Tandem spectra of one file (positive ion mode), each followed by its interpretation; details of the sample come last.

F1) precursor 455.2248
455.224(100%) [C21H36NaO9+ (precursor)]; 239.125(83%)
240.128(17%); 211.092(9%) [C9H16NaO4+]
277.133(9%); 453.271(9%)
87.047(7%); 182.048(6%)
386.188(5%); 382.243(5%)
251.148(5%) [C11H23O6+]; 421.248(5%)
267.145(5%) [C11H23O7+ (loss of C10H13NaO2)]; 253.166(5%)
194.117(4%); 393.326(4%)
324.117(4%); 293.176(4%) [C17H25O4+ (loss of C4H11NaO5)]
178.126(4%); 401.168(4%)
113.095(4%) [C7H13O+]; 267.113(4%)
Call: Best ion formula, uncertain: C21H36NaO9+. Elutes at 4.3 min.

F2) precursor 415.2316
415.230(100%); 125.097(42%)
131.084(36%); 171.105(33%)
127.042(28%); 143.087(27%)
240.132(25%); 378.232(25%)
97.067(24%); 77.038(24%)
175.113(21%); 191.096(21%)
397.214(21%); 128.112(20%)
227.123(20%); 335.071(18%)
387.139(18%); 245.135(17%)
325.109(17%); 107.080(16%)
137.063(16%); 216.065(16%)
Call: Ion formula C21H35O8+; adduct and structure open. Possibly formed in the source. Some main peaks are unassigned, so the spectrum may be mixed. Elutes at 4.3 min.

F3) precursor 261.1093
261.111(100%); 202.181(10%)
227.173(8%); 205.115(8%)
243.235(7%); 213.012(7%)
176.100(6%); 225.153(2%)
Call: Ion formula C13H18NaO4+; adduct and structure open. A better scan would help confirm this. Elutes at 4.3 min.

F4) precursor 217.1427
217.143(100%) [C11H21O4+ (precursor)]; 153.090(11%) [C9H13O2+ (loss of C2H8O2)]
171.138(7%) [C10H19O2+ (loss of CH2O2)]; 189.114(4%)
109.101(4%) [C8H13+ (loss of C3H8O4)]; 121.100(3%) [C9H13+ (loss of C2H8O4)]
181.128(3%); 190.113(3%)
93.069(3%) [C7H9+ (loss of C4H12O4)]; 125.103(3%)
199.131(2%) [C11H19O3+ (loss of H2O)]; 135.083(2%)
107.087(1%)
Call: C11H21O4+; most likely C11H20O4 as [M+H]+. No structure assigned. (p = 0.89). Elutes at 4.3 min.
Structure candidates for C11H20O4 [M+H]+, most likely first: 36% azelaic acid monoethyl ester, CCOC(=O)CCCCCCCC(=O)O; 64% something else

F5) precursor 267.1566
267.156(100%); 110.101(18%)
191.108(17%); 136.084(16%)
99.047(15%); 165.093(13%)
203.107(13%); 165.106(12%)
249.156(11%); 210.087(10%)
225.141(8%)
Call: Best ion formula, uncertain: C15H23O4+. A better scan would help confirm this. Elutes at 4.3 min.

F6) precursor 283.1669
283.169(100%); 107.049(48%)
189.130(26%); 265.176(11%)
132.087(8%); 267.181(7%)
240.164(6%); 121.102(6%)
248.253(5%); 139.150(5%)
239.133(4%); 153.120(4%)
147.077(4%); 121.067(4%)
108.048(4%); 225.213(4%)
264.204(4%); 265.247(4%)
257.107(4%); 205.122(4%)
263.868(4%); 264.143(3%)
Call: Best ion formula, uncertain: C19H23O2+. A better scan would help confirm this. Elutes at 4.3 min.

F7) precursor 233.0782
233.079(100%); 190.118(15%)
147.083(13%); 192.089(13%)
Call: Best ion formula, uncertain: C11H14NaO4+. A better scan would help confirm this. Elutes at 4.3 min.

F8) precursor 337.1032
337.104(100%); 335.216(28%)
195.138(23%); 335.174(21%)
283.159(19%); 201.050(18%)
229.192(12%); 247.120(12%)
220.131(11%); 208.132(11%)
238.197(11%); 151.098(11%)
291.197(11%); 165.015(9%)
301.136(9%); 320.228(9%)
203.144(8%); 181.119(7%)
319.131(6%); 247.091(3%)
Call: Best ion formula, uncertain: C18H18NaO5+. Another ion of the same compound would help confirm this. Elutes at 4.4 min.

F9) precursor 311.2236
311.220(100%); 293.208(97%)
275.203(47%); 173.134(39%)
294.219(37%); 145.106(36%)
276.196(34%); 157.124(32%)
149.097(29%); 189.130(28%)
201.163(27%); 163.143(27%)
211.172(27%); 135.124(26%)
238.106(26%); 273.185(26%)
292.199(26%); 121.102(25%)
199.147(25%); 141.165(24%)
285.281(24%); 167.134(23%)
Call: Ion formula C18H31O4+; adduct and structure open. A better scan would help confirm this. Some main peaks are unassigned, so the spectrum may be mixed. Elutes at 4.4 min.

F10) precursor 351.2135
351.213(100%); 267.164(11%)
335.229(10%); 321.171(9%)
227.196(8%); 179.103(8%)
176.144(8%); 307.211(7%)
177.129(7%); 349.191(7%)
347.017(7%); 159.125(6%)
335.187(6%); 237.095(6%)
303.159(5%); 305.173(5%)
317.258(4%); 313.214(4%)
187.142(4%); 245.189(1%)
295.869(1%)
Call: Best ion formula, uncertain: C20H31O5+. A better scan would help confirm this. Elutes at 4.4 min.

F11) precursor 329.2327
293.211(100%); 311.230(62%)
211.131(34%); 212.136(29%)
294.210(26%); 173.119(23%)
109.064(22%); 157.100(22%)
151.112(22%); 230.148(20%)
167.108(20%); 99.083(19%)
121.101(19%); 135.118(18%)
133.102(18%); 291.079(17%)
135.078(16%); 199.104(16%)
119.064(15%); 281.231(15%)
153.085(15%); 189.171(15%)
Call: Best ion formula, uncertain: C18H33O5+. Elutes at 4.4 min.

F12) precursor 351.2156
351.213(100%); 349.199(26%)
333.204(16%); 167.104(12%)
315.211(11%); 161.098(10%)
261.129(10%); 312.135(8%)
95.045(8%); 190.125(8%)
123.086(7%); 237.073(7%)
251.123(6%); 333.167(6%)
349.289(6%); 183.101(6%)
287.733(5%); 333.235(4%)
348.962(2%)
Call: Best ion formula, uncertain: C20H31O5+. A better scan would help confirm this. Elutes at 4.4 min.

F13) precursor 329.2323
211.132(100%) [C12H19O3+ (loss of C6H14O2)]; 293.214(69%)
294.216(54%); 311.220(51%) [C18H31O4+ (loss of H2O)]
173.117(31%) [C9H17O3+ (loss of C9H16O2)]; 175.111(26%) [C12H15O+ (loss of C6H18O4)]
151.113(20%); 130.077(17%)
225.094(16%); 212.136(16%)
143.067(15%); 201.133(15%)
216.147(14%); 113.094(13%)
189.105(13%); 127.081(13%)
167.144(12%) [C11H19O+ (loss of C7H14O4)]; 157.133(12%)
275.201(11%) [C18H27O2+ (loss of 3 H2O)]; 139.109(11%)
158.096(11%); 223.132(11%)
Call: Best ion formula, uncertain: C18H33O5+. (p = 0.84). Elutes at 4.5 min.

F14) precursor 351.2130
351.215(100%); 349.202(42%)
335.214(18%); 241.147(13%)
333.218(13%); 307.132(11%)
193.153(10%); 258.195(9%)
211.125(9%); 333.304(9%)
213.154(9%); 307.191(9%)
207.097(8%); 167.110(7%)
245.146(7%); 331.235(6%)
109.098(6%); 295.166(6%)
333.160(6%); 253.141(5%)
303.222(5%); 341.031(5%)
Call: Best ion formula, uncertain: C20H31O5+. A better scan would help confirm this. Elutes at 4.5 min.

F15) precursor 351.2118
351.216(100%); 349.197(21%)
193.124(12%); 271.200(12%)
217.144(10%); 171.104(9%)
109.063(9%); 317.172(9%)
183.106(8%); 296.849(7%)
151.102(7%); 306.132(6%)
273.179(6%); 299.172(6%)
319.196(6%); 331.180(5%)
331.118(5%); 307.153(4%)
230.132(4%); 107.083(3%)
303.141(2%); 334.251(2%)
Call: Best ion formula, uncertain: C18H32NaO5+. Another ion of the same compound would help confirm this. Elutes at 4.5 min.

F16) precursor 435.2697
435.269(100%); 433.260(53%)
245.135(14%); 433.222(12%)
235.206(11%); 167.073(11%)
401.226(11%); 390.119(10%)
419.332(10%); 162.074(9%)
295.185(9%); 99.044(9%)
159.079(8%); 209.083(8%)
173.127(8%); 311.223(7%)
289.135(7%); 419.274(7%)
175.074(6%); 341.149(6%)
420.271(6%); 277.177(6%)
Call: Best ion formula, uncertain: C25H39O6+. A better scan would help confirm this. Elutes at 4.5 min.

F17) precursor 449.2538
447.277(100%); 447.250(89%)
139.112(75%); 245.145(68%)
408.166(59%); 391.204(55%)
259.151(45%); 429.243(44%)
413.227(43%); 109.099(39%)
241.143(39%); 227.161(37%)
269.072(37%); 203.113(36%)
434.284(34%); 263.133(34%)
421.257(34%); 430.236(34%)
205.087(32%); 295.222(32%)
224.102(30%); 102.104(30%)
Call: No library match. No formula scored well. Precursor loses CO to 421.257. By mass alone: 139.112 C9H15O+. Elutes at 4.5 min.

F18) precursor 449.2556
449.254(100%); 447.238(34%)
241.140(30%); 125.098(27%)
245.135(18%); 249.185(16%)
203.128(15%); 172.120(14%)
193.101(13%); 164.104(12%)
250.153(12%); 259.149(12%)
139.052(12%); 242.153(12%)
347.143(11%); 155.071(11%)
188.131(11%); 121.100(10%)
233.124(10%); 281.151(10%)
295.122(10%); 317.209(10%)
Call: Best ion formula, uncertain: C20H42NaO7S+. The call may need more than this one scan. Elutes at 4.5 min.

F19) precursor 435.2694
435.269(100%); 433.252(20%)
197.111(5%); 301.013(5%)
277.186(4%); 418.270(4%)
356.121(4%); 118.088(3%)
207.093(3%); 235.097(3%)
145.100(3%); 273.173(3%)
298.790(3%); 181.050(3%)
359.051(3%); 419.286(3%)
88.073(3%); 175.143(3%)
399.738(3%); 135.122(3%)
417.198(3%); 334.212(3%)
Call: Best ion formula, uncertain: C25H39O6+. A better scan would help confirm this. Elutes at 4.5 min.

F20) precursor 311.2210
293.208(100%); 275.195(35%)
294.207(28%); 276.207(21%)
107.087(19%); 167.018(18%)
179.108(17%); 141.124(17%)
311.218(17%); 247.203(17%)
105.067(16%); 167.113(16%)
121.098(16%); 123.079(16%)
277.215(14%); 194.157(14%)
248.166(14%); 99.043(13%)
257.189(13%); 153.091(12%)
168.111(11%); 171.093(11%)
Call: C18H31O4+; most likely C18H30O4 as [M+H]+. No structure assigned. Elutes at 4.5 min.

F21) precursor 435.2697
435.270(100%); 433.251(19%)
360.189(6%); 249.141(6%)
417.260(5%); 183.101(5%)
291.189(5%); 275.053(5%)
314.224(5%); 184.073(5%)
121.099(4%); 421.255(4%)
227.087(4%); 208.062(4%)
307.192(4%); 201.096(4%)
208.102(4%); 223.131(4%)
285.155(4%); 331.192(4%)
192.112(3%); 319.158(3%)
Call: Best ion formula, uncertain: C23H40NaO6+. Elutes at 4.5 min.

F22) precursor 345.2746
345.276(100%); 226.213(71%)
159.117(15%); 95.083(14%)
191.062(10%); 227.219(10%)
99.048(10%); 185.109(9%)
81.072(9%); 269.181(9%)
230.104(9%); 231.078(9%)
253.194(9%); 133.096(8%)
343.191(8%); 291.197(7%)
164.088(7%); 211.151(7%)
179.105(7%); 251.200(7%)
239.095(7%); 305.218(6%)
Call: Best ion formula, uncertain: C18H37N2O4+. Elutes at 4.6 min.

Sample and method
Sample origin: Homo sapiens
Mass spectrometer: maXis
Preparation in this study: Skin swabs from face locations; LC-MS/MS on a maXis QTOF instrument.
This injection: time: day 1, 24 hours after first use; material: facial skin swab; treatment: Colgate facial cleanser
Data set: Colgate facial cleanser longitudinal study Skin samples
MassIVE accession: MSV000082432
